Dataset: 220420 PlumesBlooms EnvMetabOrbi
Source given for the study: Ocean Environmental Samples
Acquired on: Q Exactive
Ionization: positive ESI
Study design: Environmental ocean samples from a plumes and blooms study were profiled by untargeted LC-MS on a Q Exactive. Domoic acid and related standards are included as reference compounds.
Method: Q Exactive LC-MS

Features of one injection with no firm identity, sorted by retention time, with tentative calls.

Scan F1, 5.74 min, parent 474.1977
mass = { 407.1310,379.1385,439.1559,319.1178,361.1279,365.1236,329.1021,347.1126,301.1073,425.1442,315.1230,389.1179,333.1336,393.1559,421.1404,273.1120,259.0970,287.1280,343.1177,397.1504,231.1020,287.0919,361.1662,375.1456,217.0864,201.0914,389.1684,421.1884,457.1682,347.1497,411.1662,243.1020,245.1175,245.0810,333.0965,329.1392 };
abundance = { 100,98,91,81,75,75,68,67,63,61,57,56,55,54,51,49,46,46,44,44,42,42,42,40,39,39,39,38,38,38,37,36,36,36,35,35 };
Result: Ion formula C21H32NO11+; adduct and structure open. Confidence 0.97.
Annotated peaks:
425.1442 C20H25O10+ (CH7NO lost)
411.1662 C20H27O9+ (CH5NO2 lost)
397.1504 C19H25O9+ (C2H7NO2 lost)
393.1559 C20H25O8+ (CH7NO3 lost)
389.1684 C17H27NO9+•
379.1385 C19H23O8+ (C2H9NO3 lost)
365.1236 C18H21O8+
361.1279 C19H21O7+
347.1497 C19H23O6+
347.1126 C18H19O7+
343.1177 C19H19O6+
333.1336 C18H21O6+
329.1392 C19H21O5+
329.1021 C18H17O6+
315.1230 C18H19O5+
259.0970 C15H15O4+
245.1175 C15H17O3+
245.0810 C14H13O4+
243.1020 C15H15O3+
231.1020 C14H15O3+
217.0864 C13H13O3+
201.0914 C13H13O2+

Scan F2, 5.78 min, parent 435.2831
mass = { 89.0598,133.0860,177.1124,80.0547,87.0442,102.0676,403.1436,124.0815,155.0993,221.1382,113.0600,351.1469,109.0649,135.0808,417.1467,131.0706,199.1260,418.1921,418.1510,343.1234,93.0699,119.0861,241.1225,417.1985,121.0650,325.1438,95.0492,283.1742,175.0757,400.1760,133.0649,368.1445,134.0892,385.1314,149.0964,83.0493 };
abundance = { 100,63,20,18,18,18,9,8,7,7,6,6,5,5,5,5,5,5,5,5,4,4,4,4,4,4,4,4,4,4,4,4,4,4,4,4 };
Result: Small ions: 135.0808 C9H11O+, 133.0860 C6H13O3+, 113.0600 C6H9O2+, 109.0649 C7H9O+, 89.0598 C4H9O2+, 87.0442 C4H7O2+. Commonly read as 133.0860 (polyethylene glycol unit), 89.0598 (polyethylene glycol unit), though other structures fit.

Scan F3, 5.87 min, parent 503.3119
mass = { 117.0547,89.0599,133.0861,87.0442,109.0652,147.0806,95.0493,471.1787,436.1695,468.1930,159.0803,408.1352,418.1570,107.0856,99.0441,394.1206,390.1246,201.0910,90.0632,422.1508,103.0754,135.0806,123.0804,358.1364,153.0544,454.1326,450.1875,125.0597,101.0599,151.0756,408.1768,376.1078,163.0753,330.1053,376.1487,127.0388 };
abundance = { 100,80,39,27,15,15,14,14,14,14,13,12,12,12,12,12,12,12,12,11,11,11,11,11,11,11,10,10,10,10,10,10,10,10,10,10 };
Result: Small ions: 153.0544 C8H9O3+, 151.0756 C9H11O2+, 135.0806 C9H11O+, 133.0861 C6H13O3+, 127.0388 C6H7O3+, 125.0597 C7H9O2+, 123.0804 C8H11O+, 117.0547 C5H9O3+, 109.0652 C7H9O+, 107.0856 C8H11+, 103.0754 C5H11O2+, 101.0599 C5H9O2+, 99.0441 C5H7O2+, 95.0493 C6H7O+, 89.0599 C4H9O2+, 87.0442 C4H7O2+. Commonly read as 133.0861 (polyethylene glycol unit), 89.0599 (polyethylene glycol unit), though other structures fit. Candidate ion formulas, none certain: C28H43N2O6+ 0.42.
